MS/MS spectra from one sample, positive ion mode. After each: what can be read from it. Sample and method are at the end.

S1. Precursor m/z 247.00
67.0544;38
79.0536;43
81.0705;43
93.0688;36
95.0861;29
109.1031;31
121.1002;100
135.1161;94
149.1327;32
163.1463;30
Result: Reads as inorganic or metal-containing ion. A better scan would help confirm this. Elutes at 1129 s.

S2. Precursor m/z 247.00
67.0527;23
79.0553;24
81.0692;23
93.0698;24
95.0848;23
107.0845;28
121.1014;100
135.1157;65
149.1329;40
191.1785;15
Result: Reads as inorganic or metal-containing ion. A better scan would help confirm this. Elutes at 1134 s.

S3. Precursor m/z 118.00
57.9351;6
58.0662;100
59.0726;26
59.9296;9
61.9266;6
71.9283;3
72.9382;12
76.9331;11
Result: Reads as inorganic or metal-containing ion. A better scan would help confirm this. Elutes at 1128 s.

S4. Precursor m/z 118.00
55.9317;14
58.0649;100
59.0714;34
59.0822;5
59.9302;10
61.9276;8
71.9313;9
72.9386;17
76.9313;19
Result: Reads as inorganic or metal-containing ion. A better scan would help confirm this. Elutes at 1131 s.

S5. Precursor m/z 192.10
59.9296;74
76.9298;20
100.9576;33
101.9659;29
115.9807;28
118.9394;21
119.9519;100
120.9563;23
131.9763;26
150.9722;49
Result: Reads as inorganic or metal-containing ion. Elutes at 1133 s.

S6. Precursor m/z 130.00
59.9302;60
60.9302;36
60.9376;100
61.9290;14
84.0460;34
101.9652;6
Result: Reads as inorganic or metal-containing ion. Elutes at 1131 s.

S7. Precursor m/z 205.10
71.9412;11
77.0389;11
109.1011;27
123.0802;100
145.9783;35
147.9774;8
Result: Low-mass fragments fit 109.1011 C8H13+, 77.0389 C6H5+. Elutes at 1128 s.

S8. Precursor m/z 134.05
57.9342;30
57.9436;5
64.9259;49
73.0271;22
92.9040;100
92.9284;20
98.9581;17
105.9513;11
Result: Reads as inorganic or metal-containing ion. Elutes at 1133 s.

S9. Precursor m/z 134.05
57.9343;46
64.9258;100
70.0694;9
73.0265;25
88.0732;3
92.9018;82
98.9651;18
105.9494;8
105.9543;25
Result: Reads as inorganic or metal-containing ion. Elutes at 1130 s.

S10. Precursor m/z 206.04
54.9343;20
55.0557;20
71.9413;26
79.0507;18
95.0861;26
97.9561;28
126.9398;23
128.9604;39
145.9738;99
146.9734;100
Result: Reads as inorganic or metal-containing ion. A better scan would help confirm this. Elutes at 1130 s.

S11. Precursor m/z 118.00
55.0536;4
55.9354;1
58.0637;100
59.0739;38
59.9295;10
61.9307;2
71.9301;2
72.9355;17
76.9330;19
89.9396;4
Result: Reads as inorganic or metal-containing ion. A better scan would help confirm this. Elutes at 1133 s.

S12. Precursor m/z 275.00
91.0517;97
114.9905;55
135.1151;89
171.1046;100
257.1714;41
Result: Reads as inorganic or metal-containing ion. A better scan would help confirm this. Elutes at 1129 s.

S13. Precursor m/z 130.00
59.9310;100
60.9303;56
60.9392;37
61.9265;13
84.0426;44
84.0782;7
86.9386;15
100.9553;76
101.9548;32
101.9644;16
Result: Reads as inorganic or metal-containing ion. Elutes at 1128 s.

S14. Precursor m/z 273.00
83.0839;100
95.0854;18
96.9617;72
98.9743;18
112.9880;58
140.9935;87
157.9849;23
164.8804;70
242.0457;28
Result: Reads as inorganic or metal-containing ion. A better scan would help confirm this. Elutes at 1134 s.

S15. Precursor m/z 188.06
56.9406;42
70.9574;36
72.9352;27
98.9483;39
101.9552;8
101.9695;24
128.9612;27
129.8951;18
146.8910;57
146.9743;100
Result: Reads as inorganic or metal-containing ion. A better scan would help confirm this. Elutes at 1132 s.

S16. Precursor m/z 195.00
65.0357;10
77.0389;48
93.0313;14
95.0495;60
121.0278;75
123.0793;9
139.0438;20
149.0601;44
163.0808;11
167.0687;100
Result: Unknown. Elutes at 1131 s.

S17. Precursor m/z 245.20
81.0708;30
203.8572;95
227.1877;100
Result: Reads as inorganic or metal-containing ion. A better scan would help confirm this. Elutes at 1134 s.

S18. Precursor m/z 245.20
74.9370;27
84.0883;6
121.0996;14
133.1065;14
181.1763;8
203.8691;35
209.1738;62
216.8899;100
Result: Reads as inorganic or metal-containing ion. A better scan would help confirm this. Elutes at 1131 s.

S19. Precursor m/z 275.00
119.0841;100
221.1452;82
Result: Reads as inorganic or metal-containing ion. A better scan would help confirm this. Elutes at 1132 s.

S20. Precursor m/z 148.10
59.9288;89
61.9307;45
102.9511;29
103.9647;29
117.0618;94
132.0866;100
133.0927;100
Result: Reads as inorganic or metal-containing ion. A better scan would help confirm this. Elutes at 1133 s.

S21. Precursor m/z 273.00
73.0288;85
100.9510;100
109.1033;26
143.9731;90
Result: Reads as inorganic or metal-containing ion. A better scan would help confirm this. Elutes at 1129 s.

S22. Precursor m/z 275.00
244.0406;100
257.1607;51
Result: Reads as inorganic or metal-containing ion. A better scan would help confirm this. Elutes at 1134 s.

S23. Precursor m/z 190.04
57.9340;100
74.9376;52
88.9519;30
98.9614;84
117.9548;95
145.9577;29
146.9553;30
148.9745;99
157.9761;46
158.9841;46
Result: Reads as inorganic or metal-containing ion. Elutes at 1135 s.

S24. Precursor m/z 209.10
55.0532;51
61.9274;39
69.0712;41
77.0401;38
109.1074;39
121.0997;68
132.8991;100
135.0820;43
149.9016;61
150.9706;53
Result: Reads as inorganic or metal-containing ion. A better scan would help confirm this. Elutes at 1134 s.

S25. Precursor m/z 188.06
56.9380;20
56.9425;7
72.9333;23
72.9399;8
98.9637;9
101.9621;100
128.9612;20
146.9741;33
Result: Reads as inorganic or metal-containing ion. A better scan would help confirm this. Elutes at 1135 s.

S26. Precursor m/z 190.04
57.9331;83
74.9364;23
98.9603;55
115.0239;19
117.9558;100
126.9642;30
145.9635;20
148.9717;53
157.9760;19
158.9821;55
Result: Reads as inorganic or metal-containing ion. Elutes at 1130 s.

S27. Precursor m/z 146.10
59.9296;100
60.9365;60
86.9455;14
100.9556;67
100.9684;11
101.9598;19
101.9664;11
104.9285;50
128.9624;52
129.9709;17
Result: Reads as inorganic or metal-containing ion. Elutes at 1130 s.

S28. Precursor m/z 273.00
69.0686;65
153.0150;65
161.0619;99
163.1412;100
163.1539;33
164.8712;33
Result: Reads as inorganic or metal-containing ion. A better scan would help confirm this. Elutes at 1132 s.

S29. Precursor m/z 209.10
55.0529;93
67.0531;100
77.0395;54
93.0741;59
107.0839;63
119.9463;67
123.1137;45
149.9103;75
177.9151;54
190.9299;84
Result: Reads as inorganic or metal-containing ion. A better scan would help confirm this. Elutes at 1129 s.

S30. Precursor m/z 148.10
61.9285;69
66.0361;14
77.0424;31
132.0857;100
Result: Reads as inorganic or metal-containing ion. A better scan would help confirm this. Elutes at 1130 s.

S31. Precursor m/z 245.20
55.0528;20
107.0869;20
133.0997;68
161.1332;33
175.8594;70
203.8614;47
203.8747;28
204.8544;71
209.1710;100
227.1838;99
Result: Reads as inorganic or metal-containing ion. A better scan would help confirm this. Elutes at 1129 s.

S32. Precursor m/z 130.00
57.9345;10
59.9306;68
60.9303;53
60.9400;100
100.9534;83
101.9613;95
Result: Reads as inorganic or metal-containing ion. Elutes at 1134 s.

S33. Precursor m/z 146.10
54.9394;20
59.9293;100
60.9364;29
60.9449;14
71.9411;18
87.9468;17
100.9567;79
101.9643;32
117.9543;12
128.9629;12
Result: Reads as inorganic or metal-containing ion. Elutes at 1133 s.

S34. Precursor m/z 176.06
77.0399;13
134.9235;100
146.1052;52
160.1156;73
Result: Reads as inorganic or metal-containing ion. A better scan would help confirm this. Elutes at 1135 s.

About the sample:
Organism or sample type: Mus musculus
MS platform: ABI Sciex 5600 TripleTOF
Study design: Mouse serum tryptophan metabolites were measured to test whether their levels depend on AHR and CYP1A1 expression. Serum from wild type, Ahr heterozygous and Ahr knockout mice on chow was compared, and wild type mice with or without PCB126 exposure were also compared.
Treatment: none (chow diet)
Material: serum
Genotype: Ahr heterozygous (Ahr+/-)
Sample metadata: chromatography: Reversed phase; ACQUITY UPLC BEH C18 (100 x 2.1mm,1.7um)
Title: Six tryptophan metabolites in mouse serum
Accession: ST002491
